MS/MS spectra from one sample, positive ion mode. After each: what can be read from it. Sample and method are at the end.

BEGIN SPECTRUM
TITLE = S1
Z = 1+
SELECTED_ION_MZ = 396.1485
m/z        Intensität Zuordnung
43.0176    204        C2H3O+
55.0184    175        C3H3O+
55.0367    43
57.0705    76         C4H9+
59.0496    79         C3H7O+
70.0649    181        C4H8N+
72.0442    60         C3H6NO+
73.0266    39
90.0543    133        C3H8NO2+
98.0226    51         C4H4NO2+
124.0755   76         C7H10NO+
127.0426   56
139.0371   49
158.0271   35
159.0312   36
184.0952   111        C9H14NO3+
202.1052   228
203.1077   47
213.0381   56         C9H9O6+ (loss of C6H17NO5)
220.1171   999        C9H18NO5+ (loss of C6H8O6)
221.1264   92
222.0876   33
229.0654   38
231.0486   197        C9H11O7+ (loss of C6H15NO4)
244.1151   35
248.0739   83
264.0971   35
378.1380   109        C15H24NO10+ (loss of H2O)
END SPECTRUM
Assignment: Tentative composition C15H26NO11+. Eluted at 313 s. CE 20.

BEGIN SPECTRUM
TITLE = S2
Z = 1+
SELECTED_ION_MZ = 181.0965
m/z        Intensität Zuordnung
41.0261    181
41.0409    118
43.0181    240        C2H3O+ (loss of C7H10N2O)
43.0235    158
44.0129    118        CH2NO+ (loss of C8H11NO)
44.0502    166        C2H6N+ (loss of C7H7NO2)
44.9790    130
52.0183    171        C3H2N+ (loss of C6H11NO2)
53.0024    166        C3HO+ (loss of C6H12N2O)
53.0380    161        C4H5+ (loss of C5H8N2O2)
55.0544    130        C4H7+ (loss of C5H6N2O2)
57.0334    197        C3H5O+ (loss of C6H8N2O)
58.0287    112        C2H4NO+ (loss of C7H9NO)
63.0227    138        C5H3+ (loss of C4H10N2O2)
68.0240    107
68.0493    186        C4H6N+ (loss of C5H7NO2)
70.0657    483        C4H8N+ (loss of C5H5NO2)
80.0494    212        C5H6N+ (loss of C4H7NO2)
82.0516    120
84.0410    102
99.0246    169
108.0424   138
108.0795   140        C7H10N+ (loss of C2H3NO2)
125.0713   457        C6H9N2O+ (loss of C3H4O)
137.0713   171        C7H9N2O+ (loss of C2H4O)
152.0192   151
153.1010   207        C8H13N2O+ (loss of CO)
181.0962   999        C9H13N2O2+ precursor
END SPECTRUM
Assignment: Tentative composition C9H13N2O2+. Eluted at 314 s. CE 20.

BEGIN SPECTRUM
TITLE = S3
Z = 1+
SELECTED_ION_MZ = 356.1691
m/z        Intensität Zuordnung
43.0192    164
44.0500    256        C2H6N+
45.0338    138        C2H5O+
57.0319    107
58.0286    98         C2H4NO+
58.0644    154        C3H8N+
60.0809    392        C3H10N+
65.0375    104        C5H5+
70.0271    198
70.0641    129        C4H8N+
85.0278    507        C4H5O2+
93.0319    189
123.0758   191
125.0601   105        C7H9O2+
126.0640   138
145.0499   182        C6H9O4+
146.0584   124
148.0385   129        C8H6NO2+
153.0543   628        C8H9O3+
162.0870   124
167.0553   336        C5H11O6+ (loss of C12H15NO)
180.0658   367        C9H10NO3+ (loss of C8H16O4)
180.1026   191
193.0968   107
218.0823   102
237.0733   118
279.0864   171
356.1699   999        C17H26NO7+ precursor
END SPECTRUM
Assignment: Tentative composition C17H26NO7+. This scan alone may not settle the call. Eluted at 314 s. CE 20.

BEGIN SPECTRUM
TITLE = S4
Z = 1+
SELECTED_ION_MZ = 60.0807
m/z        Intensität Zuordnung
44.0495    999        C2H6N+ (loss of CH4)
45.0523    580
60.0808    709        C3H10N+ precursor
END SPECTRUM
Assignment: Likely Trimethylamine, CN(C)C (C3H9N, [M+H]+). Likely class: Organonitrogen compounds. This scan alone may not settle the call. Eluted at 317 s. CE 20.
Possible structures for C3H9N [M+H]+ (probability): 76% Trimethylamine, CN(C)C | 4% Isopropylamine, CC(C)N | 20% other

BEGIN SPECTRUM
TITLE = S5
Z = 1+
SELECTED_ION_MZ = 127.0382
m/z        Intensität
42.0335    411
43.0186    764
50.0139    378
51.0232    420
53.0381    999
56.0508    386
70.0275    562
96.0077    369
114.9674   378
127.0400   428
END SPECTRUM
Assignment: The ion is C6H7O3+. Eluted at 315 s. CE 20.

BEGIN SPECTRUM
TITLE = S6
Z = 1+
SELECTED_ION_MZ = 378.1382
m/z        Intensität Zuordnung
43.0186    252        C2H3O+
44.0490    496        C2H6N+
45.0335    248        C2H5O+
55.0184    999        C3H3O+
55.0541    240        C4H7+
56.0499    201        C3H6N+
57.0343    283
70.0652    354        C4H8N+
71.0623    275
72.0823    263
74.0597    263        C3H8NO+
106.0645   240        C7H8N+
136.0716   330
139.0407   326
148.0380   236        C8H6NO2+
164.0699   322        C9H10NO2+
185.0598   216        C12H9O2+ (loss of C3H15NO8)
201.0756   389        C9H13O5+ (loss of C6H11NO5)
203.0794   448
203.0938   405        C12H13NO2+•
204.0641   256        C11H10NO3+ (loss of C4H14O7)
204.0836   480
204.1328   212
213.0967   338        C7H17O7+ (loss of C8H7NO3)
231.0494   220        C9H11O7+ (loss of C6H13NO3)
298.1281   228        C14H20NO6+ (loss of CH4O4)
307.1315   212
343.1741   220
END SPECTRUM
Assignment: Tentative composition C15H24NO10+. Another ion of the same compound would help confirm this. Eluted at 315 s. CE 20.

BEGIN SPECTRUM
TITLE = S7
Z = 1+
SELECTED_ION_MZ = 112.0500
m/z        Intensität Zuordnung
40.0183    440        C2H2N+ (loss of C2H4N2O)
41.0420    368
42.0341    999        C2H4N+ (loss of C2H2N2O)
42.0452    248
43.0188    360
43.0299    344
51.0090    431
53.0378    272
54.0342    336        C3H4N+ (loss of CH2N2O)
56.0241    312
56.0500    512        C3H6N+ (loss of CN2O)
67.0307    400
68.0137    983        C3H2NO+ (loss of CH4N2)
69.0457    927
69.0573    392
END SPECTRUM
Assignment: C4H6N3O+; most likely C4H5N3O as [M+H]+. No structure assigned. Eluted at 319 s. CE 20.
Possible structures for C4H5N3O [M+H]+ (probability): 11% Cytosine, N=c1ccnc(O)[nH]1 | 5% 2-Amino-5-hydroxypyrimidine, Nc1ncc(O)cn1 | 3% 2-methyl-1,2,4-triazin-3-one, Cn1nccnc1=O | 81% other

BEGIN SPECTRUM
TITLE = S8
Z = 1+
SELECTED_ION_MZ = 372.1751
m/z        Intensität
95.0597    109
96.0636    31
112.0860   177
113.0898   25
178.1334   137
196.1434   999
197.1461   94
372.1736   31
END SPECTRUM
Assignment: Ranked ion formulas (unconfirmed): C16H26N3O7+ (score 0.71, explains 74%). Under C16H26N3O7+: fragment formulas: 196.1434 C10H18N3O+, 178.1334 C10H16N3+, 112.0860 C5H10N3+, 95.0597 C5H7N2+. Mass differences fit C6H8O6 to 196.1434. Eluted at 314 s. CE 20.

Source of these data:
Organism or sample type: Homo sapiens
Instrument: Bruker TIMS tof MS
This injection: material: urine; extract: FASP residue (concentrate); chromatography: Reversed phase; Bruker Intensity Solo 1.8 C18-2 (2.1 × 100 mm 1.8 μm 90 Å)
Title: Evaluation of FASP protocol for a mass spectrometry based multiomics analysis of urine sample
